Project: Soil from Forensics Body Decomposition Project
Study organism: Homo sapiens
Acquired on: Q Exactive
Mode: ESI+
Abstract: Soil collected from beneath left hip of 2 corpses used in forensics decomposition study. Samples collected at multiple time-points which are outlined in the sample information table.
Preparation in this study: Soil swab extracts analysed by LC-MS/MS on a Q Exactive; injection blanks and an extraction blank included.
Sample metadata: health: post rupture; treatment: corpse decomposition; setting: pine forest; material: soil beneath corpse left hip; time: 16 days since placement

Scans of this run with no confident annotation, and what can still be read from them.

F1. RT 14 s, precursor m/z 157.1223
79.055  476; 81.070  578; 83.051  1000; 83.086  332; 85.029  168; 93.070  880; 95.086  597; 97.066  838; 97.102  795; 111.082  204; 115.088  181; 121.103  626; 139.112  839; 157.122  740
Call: Ion C9H17O2+, likely [M+H]+ of C9H16O2; structure open. Class: Lactones.
Chance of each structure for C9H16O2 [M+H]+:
- 0.42 Delta-nonalactone, CCCCC1CCCC(=O)O1
- 0.08 -Nonanolactone, CCCCCC1CCC(=O)O1
- 0.03 4-Oxononanal, CCCCCC(=O)CCC=O
- 0.47 none of these
Peak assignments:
- 157.122 = C9H17O2+ precursor
- 139.112 = C9H15O+ (H2O lost)
- 97.102 = C7H13+ (C2H4O2 lost)
- 95.086 = C7H11+ (C2H6O2 lost)
- 93.070 = C7H9+ (C2H8O2 lost)
- 85.029 = C4H5O2+ (C5H12 lost)
- 83.086 = C6H11+ (C3H6O2 lost)
- 81.070 = C6H9+ (C3H8O2 lost)
- 79.055 = C6H7+ (C3H10O2 lost)

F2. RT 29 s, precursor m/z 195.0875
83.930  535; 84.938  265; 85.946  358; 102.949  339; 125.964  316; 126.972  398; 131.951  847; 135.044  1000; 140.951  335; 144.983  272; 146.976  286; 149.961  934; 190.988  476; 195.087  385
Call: Ion formula probably C8H11N4O2+. Much of the strong signal is not assigned to this ion.

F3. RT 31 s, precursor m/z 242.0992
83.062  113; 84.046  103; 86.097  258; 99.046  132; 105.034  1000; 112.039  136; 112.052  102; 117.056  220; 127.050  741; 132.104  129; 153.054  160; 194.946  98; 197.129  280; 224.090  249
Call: Mass differences fit H2O to 224.090. Fragments with one fitting formula: 86.097 C5H12N+. Often a marker: 86.097 (leucine or isoleucine immonium); isomers are possible.
